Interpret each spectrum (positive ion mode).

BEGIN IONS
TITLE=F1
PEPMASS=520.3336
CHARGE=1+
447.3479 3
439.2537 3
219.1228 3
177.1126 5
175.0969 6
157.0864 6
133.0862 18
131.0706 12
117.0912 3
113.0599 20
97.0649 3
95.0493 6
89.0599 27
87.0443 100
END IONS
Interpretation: Likely undecaethylene glycol, OCCOCCOCCOCCOCCOCCOCCOCCOCCOCCOCCO (C22H46O12, [M+NH4]+). Confidence 0.71. Eluted at 4.9 min.
Structure candidates for C22H46O12 [M+NH4]+, most likely first: undecaethylene glycol, OCCOCCOCCOCCOCCOCCOCCOCCOCCOCCOCCO (0.71); other (0.29)
Fragment ions: m/z 87.0443 C4H7O2+; m/z 89.0599 C4H9O2+ (piece *CCOCCO); m/z 95.0493 C6H7O+; m/z 113.0599 C6H9O2+; m/z 131.0706 C6H11O3+; m/z 133.0862 C6H13O3+ (piece *CCOCCOCCO); m/z 157.0864 C8H13O3+; m/z 175.0969 C8H15O4+; m/z 177.1126 C8H17O4+ (piece *CCOCCOCCOCCO)

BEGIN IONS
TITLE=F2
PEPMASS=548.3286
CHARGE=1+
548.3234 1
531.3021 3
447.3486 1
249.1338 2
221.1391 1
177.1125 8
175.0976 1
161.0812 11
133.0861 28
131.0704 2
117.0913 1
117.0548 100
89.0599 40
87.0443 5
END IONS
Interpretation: Likely COC(=O)COCCOCCOCCOCCOCCOCCOCCOCCOCCOCCO (C23H46O13, [M+NH4]+). Confidence 0.73. Eluted at 4.9 min.
Structure candidates for C23H46O13 [M+NH4]+, most likely first: COC(=O)COCCOCCOCCOCCOCCOCCOCCOCCOCCOCCO (0.73); O=C(O)CCOCCOCCOCCOCCOCCOCCOCCOCCOCCOCCO (0.04); other (0.23)
Fragment ions: m/z 87.0443 C4H7O2+; m/z 89.0599 C4H9O2+ (piece *CCOCCO); m/z 117.0548 C5H9O3+; m/z 133.0861 C6H13O3+ (piece *CCOCCOCCO); m/z 161.0812 C7H13O4+; m/z 177.1125 C8H17O4+ (piece *CCOCCOCCOCCO); m/z 548.3234 C23H50NO13+ precursor

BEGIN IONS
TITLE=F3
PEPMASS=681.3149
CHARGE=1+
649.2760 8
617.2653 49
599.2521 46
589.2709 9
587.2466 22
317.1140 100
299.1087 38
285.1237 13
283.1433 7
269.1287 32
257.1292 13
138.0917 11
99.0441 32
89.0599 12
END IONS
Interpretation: Likely formula C35H44N4O10 ([M+H]+, ion C35H45N4O10+). A better scan would help confirm this. Confidence 0.72. Eluted at 5.0 min.
Fragment ions: m/z 99.0441 C5H7O2+; m/z 138.0917 C8H12NO+; m/z 257.1292 C15H17N2O2+; m/z 269.1287 C16H17N2O2+; m/z 285.1237 C16H17N2O3+; m/z 299.1087 C9H19N2O9+; m/z 317.1140 C16H17N2O5+; m/z 587.2466 C29H37N3O10+•

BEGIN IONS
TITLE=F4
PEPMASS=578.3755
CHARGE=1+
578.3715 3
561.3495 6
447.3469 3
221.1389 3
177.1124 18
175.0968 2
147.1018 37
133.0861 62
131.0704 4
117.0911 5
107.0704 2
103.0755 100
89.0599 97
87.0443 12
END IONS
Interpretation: Likely COCCOCCOCCOCCOCCOCCOCCOCCOCCOCCOCCOCCO (C25H52O13, [M+NH4]+). Confidence 0.70. Eluted at 5.0 min.
Structure candidates for C25H52O13 [M+NH4]+, most likely first: COCCOCCOCCOCCOCCOCCOCCOCCOCCOCCOCCOCCO (0.70); other (0.30)
Fragment ions: m/z 87.0443 C4H7O2+; m/z 89.0599 C4H9O2+; m/z 103.0755 C5H11O2+ (piece *CCOCCOC); m/z 117.0911 C6H13O2+; m/z 133.0861 C6H13O3+; m/z 147.1018 C7H15O3+ (piece *CCOCCOCCOC); m/z 177.1124 C8H17O4+; m/z 561.3495 C25H53O13+; m/z 578.3715 C25H56NO13+ precursor

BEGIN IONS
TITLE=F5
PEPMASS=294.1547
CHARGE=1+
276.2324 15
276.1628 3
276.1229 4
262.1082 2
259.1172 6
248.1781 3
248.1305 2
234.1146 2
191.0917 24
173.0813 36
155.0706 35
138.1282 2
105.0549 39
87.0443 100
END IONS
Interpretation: [M+NH4]+ of C12H20O7; best candidate, uncertain: 3R-[3R-(3R-Hydroxybutyryloxy)-butyryloxy)buteric acid, CC(O)CC(=O)OC(C)CC(=O)OC(C)CC(=O)O. Confidence 0.69. Eluted at 5.0 min.
Structure candidates for C12H20O7 [M+NH4]+, most likely first: 3R-[3R-(3R-Hydroxybutyryloxy)-butyryloxy)buteric acid, CC(O)CC(=O)OC(C)CC(=O)OC(C)CC(=O)O (0.69); other (0.31)
Fragment ions: m/z 87.0443 C4H7O2+; m/z 105.0549 C4H9O3+; m/z 155.0706 C8H11O3+; m/z 173.0813 C8H13O4+; m/z 191.0917 C8H15O5+; m/z 259.1172 C12H19O6+

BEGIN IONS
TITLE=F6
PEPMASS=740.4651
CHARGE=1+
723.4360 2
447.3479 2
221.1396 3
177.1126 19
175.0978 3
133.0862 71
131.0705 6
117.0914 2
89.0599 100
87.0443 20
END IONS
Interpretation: Likely HO-PEG16-OH, OCCOCCOCCOCCOCCOCCOCCOCCOCCOCCOCCOCCOCCOCCOCCOCCO (C32H66O17, [M+NH4]+). Confidence 0.84. Eluted at 5.0 min.
Structure candidates for C32H66O17 [M+NH4]+, most likely first: HO-PEG16-OH, OCCOCCOCCOCCOCCOCCOCCOCCOCCOCCOCCOCCOCCOCCOCCOCCO (0.84); other (0.16)
Fragment ions: m/z 87.0443 C4H7O2+; m/z 89.0599 C4H9O2+ (piece *CCOCCO); m/z 131.0705 C6H11O3+; m/z 133.0862 C6H13O3+ (piece *CCOCCOCCO); m/z 177.1126 C8H17O4+ (piece *CCOCCOCCOCCO)

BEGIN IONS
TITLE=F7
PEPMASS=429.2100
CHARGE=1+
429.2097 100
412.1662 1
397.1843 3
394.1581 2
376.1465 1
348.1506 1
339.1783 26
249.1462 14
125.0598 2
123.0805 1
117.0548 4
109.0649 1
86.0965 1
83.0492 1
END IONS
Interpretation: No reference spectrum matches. Tentative formulas, best first: C19H34NaO9+ (score 0.28, explains 70%). Neutral losses: CH4O to 397.1843, C6H12O6 to 249.1462. Small ions: 125.0598 C7H9O2+, 117.0548 C5H9O3+. Eluted at 5.0 min.

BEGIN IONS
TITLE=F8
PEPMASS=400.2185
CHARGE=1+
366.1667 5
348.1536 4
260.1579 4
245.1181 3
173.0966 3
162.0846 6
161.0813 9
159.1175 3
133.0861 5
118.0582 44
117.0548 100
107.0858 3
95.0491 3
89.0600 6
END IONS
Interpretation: Likely formula C16H30O10 ([M+NH4]+, ion C16H34NO10+). A better scan would help confirm this. Confidence 0.91. Eluted at 5.0 min.
Structure candidates for C16H30O10 [M+NH4]+, most likely first: COC(=O)COCCOCCOCCOCCOCCOCC(=O)OC (0.42); O=C(O)CCOCCOCCOCCOCCOCCOCCC(=O)O (0.03); other (0.55)
Fragment ions: m/z 89.0600 C4H9O2+; m/z 117.0548 C5H9O3+; m/z 133.0861 C6H13O3+; m/z 161.0813 C7H13O4+

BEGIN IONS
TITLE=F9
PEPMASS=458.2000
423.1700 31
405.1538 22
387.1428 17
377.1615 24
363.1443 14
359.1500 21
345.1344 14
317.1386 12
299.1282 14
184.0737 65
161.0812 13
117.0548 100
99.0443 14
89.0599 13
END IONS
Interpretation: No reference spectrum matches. Formula: undetermined. Small ions: 161.0812 C7H13O4+, 117.0548 C5H9O3+, 99.0443 C5H7O2+, 89.0599 C4H9O2+. Eluted at 5.1 min.

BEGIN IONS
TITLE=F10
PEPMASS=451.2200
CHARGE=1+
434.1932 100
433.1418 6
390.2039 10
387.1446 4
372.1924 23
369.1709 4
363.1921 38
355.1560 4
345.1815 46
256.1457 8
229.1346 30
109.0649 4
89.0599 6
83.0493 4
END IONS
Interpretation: Best ion formula, uncertain: C21H31N4O7+. Confidence 0.55. Eluted at 5.1 min.
Fragment ions: m/z 89.0599 C4H9O2+; m/z 109.0649 C7H9O+; m/z 229.1346 C14H17N2O+; m/z 345.1815 C19H25N2O4+; m/z 363.1921 C19H27N2O5+; m/z 372.1924 C20H26N3O4+; m/z 390.2039 C20H28N3O5+; m/z 434.1932 C21H28N3O7+

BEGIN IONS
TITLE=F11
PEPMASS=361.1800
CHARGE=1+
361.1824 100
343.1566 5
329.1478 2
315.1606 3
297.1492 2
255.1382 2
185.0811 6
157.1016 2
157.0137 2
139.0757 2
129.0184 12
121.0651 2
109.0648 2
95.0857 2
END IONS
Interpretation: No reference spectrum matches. Formula: undetermined. Small ions: 157.1016 C12H13+, 157.0137 C6H5O5+, 139.0757 C8H11O2+, 129.0184 C5H5O4+, 121.0651 C8H9O+, 109.0648 C7H9O+, 95.0857 C7H11+. Eluted at 5.1 min.

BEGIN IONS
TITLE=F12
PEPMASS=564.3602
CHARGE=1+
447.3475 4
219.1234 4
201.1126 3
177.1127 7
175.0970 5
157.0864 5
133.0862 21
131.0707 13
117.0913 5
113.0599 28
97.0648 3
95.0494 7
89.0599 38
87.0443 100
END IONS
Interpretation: Likely dodecaethylene glycol, OCCOCCOCCOCCOCCOCCOCCOCCOCCOCCOCCOCCO (C24H50O13, [M+NH4]+). Confidence 0.86. Eluted at 5.1 min.
Structure candidates for C24H50O13 [M+NH4]+, most likely first: dodecaethylene glycol, OCCOCCOCCOCCOCCOCCOCCOCCOCCOCCOCCOCCO (0.86); other (0.14)
Fragment ions: m/z 87.0443 C4H7O2+; m/z 89.0599 C4H9O2+ (piece *CCOCCO); m/z 95.0494 C6H7O+; m/z 113.0599 C6H9O2+; m/z 117.0913 C6H13O2+; m/z 131.0707 C6H11O3+; m/z 133.0862 C6H13O3+ (piece *CCOCCOCCO); m/z 157.0864 C8H13O3+; m/z 175.0970 C8H15O4+; m/z 177.1127 C8H17O4+ (piece *CCOCCOCCOCCO)

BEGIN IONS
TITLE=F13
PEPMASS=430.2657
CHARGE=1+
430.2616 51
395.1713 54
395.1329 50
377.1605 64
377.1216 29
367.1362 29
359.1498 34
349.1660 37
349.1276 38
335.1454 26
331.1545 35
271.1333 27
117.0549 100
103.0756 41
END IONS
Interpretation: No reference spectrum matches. Formula: undetermined. Small ions: 117.0549 C5H9O3+, 103.0756 C5H11O2+. Eluted at 5.1 min.

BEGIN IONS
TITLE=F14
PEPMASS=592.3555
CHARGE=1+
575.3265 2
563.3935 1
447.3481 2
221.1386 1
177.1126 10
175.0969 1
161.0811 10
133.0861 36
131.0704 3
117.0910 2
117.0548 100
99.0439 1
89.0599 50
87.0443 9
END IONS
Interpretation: Likely COC(=O)COCCOCCOCCOCCOCCOCCOCCOCCOCCOCCOCCO (C25H50O14, [M+NH4]+). Confidence 0.74. Eluted at 5.1 min.
Structure candidates for C25H50O14 [M+NH4]+, most likely first: COC(=O)COCCOCCOCCOCCOCCOCCOCCOCCOCCOCCOCCO (0.74); other (0.26)
Fragment ions: m/z 87.0443 C4H7O2+; m/z 89.0599 C4H9O2+ (piece *CCOCCO); m/z 117.0548 C5H9O3+; m/z 133.0861 C6H13O3+ (piece *CCOCCOCCO); m/z 161.0811 C7H13O4+; m/z 177.1126 C8H17O4+ (piece *CCOCCOCCOCCO)

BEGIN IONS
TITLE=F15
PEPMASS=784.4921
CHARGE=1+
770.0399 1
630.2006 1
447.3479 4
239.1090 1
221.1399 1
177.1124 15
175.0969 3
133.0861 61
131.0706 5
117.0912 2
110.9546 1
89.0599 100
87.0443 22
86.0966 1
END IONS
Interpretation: Likely HO-PEG17-OH, OCCOCCOCCOCCOCCOCCOCCOCCOCCOCCOCCOCCOCCOCCOCCOCCOCCO (C34H70O18, [M+NH4]+). Likely class: Organooxygen compounds. Confidence 0.87. Eluted at 5.1 min.
Structure candidates for C34H70O18 [M+NH4]+, most likely first: HO-PEG17-OH, OCCOCCOCCOCCOCCOCCOCCOCCOCCOCCOCCOCCOCCOCCOCCOCCOCCO (0.87); other (0.13)
Fragment ions: m/z 87.0443 C4H7O2+; m/z 89.0599 C4H9O2+ (piece *CCOCCO); m/z 131.0706 C6H11O3+; m/z 133.0861 C6H13O3+ (piece *CCOCCOCCO); m/z 177.1124 C8H17O4+ (piece *CCOCCOCCOCCO)

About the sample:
Source given for the study: environmental samples
Acquired on: Q Exactive
Material: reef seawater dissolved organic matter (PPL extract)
Extract: solid-phase extraction (PPL)
Setting: coral reef, Moorea
Data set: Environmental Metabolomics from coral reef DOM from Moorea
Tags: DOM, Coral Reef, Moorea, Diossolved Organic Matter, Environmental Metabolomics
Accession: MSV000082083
